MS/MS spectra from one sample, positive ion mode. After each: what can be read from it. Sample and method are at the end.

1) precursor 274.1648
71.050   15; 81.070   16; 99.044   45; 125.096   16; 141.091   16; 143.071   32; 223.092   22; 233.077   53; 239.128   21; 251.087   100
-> Likely formula C13H20O5 ([M+NH4]+, ion C13H24NO5+). RT = 2.7 min.
Peak assignments: 239.128: C13H19O4+ (H2O + NH3 lost); 143.071: C7H11O3+; 141.091: C8H13O2+; 99.044: C5H7O2+; 81.070: C6H9+; 71.050: C4H7O+

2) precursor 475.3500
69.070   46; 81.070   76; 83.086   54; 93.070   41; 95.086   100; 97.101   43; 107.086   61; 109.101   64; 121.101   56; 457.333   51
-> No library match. No formula scored well. Small ions: 109.101 C8H13+, 107.086 C8H11+, 97.101 C7H13+, 95.086 C7H11+, 93.070 C7H9+, 83.086 C6H11+, 81.070 C6H9+, 69.070 C5H9+. RT = 5.3 min

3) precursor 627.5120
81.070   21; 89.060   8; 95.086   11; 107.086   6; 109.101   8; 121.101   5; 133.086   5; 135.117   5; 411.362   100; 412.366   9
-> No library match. No formula scored well. Small ions: 135.117 C10H15+, 109.101 C8H13+, 107.086 C8H11+, 95.086 C7H11+, 89.060 C4H9O2+, 81.070 C6H9+. RT = 5.6 min

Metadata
Sample origin: Homo sapiens
Instrument: Q Exactive
This injection: clinical group: healthy; method: C18 positive ESI, Q Exactive; material: anal region; extract: ethanol-water (9:1)
Study: Amerindians UrbanizationGradient
